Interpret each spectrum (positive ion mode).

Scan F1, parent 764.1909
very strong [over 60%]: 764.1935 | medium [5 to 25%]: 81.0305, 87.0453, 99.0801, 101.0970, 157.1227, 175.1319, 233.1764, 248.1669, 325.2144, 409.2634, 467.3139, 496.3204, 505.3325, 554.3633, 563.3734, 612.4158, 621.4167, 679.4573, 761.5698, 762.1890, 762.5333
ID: Small ions: 157.1227 C9H17O2+. It comes off at 9.2 min.

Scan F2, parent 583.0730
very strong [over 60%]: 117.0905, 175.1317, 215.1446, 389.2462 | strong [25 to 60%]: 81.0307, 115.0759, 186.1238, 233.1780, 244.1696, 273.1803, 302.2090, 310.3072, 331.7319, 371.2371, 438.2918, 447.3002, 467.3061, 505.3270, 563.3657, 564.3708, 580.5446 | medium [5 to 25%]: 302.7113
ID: Small ions: 115.0759 C6H11O2+. It comes off at 9.1 min.

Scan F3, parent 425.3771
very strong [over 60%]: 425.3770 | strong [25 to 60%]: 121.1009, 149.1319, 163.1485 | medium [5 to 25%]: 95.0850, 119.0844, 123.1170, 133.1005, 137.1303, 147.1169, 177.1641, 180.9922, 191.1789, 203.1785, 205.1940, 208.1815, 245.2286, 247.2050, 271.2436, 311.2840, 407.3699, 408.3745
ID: Composition C30H49O+; not identified further. It comes off at 9.0 min.

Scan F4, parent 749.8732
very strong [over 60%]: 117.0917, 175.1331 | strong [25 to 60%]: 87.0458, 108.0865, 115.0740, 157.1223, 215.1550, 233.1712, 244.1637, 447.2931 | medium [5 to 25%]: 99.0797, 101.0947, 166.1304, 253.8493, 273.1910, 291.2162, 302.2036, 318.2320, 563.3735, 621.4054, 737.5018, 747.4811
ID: Small ions: 157.1223 C9H17O2+, 117.0917 C6H13O2+. It comes off at 9.2 min.

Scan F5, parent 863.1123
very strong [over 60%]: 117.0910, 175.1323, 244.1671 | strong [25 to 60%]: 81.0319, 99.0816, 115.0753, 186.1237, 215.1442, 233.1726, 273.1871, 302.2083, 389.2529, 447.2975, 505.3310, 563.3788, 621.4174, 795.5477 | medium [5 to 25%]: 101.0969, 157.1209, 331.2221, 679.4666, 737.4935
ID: Small ions: 117.0910 C6H13O2+, 101.0969 C6H13O+. It comes off at 9.1 min.

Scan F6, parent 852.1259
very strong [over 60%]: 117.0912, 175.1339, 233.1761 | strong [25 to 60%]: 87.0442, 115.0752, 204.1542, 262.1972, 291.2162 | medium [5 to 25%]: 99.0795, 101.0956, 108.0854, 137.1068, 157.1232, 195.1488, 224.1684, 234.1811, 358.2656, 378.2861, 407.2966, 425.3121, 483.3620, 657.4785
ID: Small ions: 137.1068 C8H13N2+, 117.0912 C6H13O2+, 87.0442 C4H7O2+. It comes off at 9.1 min.

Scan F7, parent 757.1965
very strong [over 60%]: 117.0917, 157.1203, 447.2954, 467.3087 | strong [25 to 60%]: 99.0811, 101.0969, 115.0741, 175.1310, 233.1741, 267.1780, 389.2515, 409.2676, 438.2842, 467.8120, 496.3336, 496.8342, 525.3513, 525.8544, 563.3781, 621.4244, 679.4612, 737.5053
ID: Small ions: 117.0917 C6H13O2+, 101.0969 C6H13O+, 99.0811 C6H11O+. It comes off at 9.3 min.

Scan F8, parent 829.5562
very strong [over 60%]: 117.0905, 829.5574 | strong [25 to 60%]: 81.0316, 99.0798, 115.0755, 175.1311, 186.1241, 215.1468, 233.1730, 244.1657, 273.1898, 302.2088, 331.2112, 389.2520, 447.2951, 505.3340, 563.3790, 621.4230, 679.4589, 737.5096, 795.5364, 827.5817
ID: Small ions: 115.0755 C6H11O2+. It comes off at 9.0 min.

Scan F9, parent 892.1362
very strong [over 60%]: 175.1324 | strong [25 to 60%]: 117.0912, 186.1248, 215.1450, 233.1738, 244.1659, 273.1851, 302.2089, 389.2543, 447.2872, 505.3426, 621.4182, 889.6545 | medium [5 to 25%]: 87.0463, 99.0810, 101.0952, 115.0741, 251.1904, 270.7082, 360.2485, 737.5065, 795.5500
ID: Small ions: 117.0912 C6H13O2+, 99.0810 C6H11O+. It comes off at 9.3 min.

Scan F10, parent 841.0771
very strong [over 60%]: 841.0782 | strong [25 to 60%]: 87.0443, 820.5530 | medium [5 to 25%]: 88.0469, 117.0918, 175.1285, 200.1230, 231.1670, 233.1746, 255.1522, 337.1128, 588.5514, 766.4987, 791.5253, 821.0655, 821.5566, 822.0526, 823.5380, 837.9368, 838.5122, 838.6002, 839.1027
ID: Small ions: 117.0918 C6H13O2+, 87.0443 C4H7O2+. It comes off at 9.2 min.

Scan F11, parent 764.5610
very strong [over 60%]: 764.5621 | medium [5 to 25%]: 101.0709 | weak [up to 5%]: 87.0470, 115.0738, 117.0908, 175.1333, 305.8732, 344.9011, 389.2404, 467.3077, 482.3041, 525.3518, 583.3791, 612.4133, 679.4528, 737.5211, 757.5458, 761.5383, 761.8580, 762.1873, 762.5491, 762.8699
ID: Composition C42H79NNaO9+; not identified further. Another ion of the same compound would help confirm this. It comes off at 9.1 min.

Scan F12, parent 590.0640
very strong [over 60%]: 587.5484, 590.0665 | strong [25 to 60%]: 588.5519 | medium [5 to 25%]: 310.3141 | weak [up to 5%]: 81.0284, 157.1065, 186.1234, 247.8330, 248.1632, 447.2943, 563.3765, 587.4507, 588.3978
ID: Likely inorganic or metal-containing ion. A better scan would help confirm this. (p = 0.78). It comes off at 9.1 min.

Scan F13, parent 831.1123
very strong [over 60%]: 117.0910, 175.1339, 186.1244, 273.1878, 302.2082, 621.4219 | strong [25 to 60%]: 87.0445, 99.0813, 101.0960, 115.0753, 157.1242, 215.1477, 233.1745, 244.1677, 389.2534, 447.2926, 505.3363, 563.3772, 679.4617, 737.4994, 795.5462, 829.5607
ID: Small ions: 99.0813 C6H11O+, 87.0445 C4H7O2+. It comes off at 9.0 min.

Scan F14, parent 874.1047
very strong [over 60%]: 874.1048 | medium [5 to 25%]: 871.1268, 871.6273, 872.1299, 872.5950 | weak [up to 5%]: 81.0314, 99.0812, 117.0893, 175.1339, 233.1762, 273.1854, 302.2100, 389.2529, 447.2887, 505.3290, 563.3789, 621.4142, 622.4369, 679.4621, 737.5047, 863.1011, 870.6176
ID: Small ions: 99.0812 C6H11O+. It comes off at 9.1 min.

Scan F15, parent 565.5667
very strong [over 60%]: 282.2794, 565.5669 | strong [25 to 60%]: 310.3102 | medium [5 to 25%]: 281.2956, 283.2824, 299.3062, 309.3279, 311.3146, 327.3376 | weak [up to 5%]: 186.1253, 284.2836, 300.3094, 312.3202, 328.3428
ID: Likely N-[2-(hexadecanoylamino)ethyl]octadecanamide, CCCCCCCCCCCCCCCCCC(=O)NCCNC(=O)CCCCCCCCCCCCCCC or a close isomer (C36H72N2O2, [M+H]+). Class: Fatty Acyls. (p = 0.73). It comes off at 9.0 min.
Possible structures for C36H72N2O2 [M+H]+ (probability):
- 73% N-[2-(hexadecanoylamino)ethyl]octadecanamide, CCCCCCCCCCCCCCCCCC(=O)NCCNC(=O)CCCCCCCCCCCCCCC
- 27% something else
Peaks:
- 281.2956 = C18H37N2+
- 282.2794 = C18H36NO+
- 299.3062 = C18H39N2O+
- 309.3279 = C20H41N2+
- 310.3102 = C20H40NO+
- 327.3376 = C20H43N2O+
- 565.5669 = precursor

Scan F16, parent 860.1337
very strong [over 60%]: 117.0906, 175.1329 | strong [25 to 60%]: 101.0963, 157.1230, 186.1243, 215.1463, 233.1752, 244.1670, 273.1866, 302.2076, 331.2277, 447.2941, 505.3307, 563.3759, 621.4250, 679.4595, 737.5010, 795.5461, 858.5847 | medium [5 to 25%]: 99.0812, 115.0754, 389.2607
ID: Small ions: 157.1230 C9H17O2+, 115.0754 C6H11O2+, 101.0963 C6H13O+, 99.0812 C6H11O+. It comes off at 9.1 min.

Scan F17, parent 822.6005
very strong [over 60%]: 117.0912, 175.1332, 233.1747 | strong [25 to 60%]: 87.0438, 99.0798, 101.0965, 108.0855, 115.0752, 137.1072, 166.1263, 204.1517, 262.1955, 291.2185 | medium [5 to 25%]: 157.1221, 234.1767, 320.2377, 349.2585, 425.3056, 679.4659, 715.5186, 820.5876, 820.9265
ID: Small ions: 137.1072 C8H13N2+, 117.0912 C6H13O2+, 101.0965 C6H13O+, 87.0438 C4H7O2+. It comes off at 9.0 min.

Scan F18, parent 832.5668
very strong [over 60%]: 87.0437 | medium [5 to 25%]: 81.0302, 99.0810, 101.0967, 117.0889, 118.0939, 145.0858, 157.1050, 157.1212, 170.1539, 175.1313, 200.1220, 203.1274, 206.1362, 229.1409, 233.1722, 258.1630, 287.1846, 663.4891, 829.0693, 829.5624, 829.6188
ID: Small ions: 101.0967 C6H13O+, 99.0810 C6H11O+, 87.0437 C4H7O2+. It comes off at 9.2 min.

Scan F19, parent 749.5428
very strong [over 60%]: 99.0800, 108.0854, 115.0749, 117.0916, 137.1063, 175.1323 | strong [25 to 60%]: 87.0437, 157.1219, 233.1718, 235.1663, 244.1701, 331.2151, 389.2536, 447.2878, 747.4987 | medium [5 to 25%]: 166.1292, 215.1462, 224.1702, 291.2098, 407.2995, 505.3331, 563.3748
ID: Small ions: 137.1063 C8H13N2+, 117.0916 C6H13O2+, 87.0437 C4H7O2+. It comes off at 9.3 min.

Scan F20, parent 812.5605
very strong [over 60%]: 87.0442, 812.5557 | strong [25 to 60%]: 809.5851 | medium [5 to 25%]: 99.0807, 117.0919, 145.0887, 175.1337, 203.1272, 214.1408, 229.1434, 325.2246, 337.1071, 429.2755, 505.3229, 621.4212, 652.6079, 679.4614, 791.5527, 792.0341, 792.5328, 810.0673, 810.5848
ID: Small ions: 99.0807 C6H11O+, 87.0442 C4H7O2+. It comes off at 9.0 min.

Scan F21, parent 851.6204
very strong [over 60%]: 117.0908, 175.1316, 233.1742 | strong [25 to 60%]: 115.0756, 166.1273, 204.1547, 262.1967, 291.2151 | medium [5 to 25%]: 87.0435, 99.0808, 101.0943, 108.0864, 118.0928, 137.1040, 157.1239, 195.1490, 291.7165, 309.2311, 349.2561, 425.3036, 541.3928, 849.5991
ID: Small ions: 115.0756 C6H11O2+, 99.0808 C6H11O+, 87.0435 C4H7O2+. It comes off at 9.1 min.

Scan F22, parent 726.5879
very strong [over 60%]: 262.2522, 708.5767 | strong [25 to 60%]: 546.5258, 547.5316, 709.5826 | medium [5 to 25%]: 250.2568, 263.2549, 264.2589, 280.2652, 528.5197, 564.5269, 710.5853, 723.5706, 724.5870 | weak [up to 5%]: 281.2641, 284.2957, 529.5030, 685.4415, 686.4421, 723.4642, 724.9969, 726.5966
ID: Tentatively the lipid HexCer 36:2;O2 (C42H79NO8, [M+H]+). (p = 0.63). It comes off at 9.3 min.
Peaks:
- 262.2522 = C18H32N+
- 284.2957 = C18H38NO+
- 546.5258 = C36H68NO2+
- 708.5767 = C42H78NO7+
- 709.5826 = C42H79NO7+•

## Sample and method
Organism or sample type: Homo sapiens
Acquired on: maXis
Material: feces
Project: Danone fermentation study
Keywords: fecal, fermentation, fermented foods
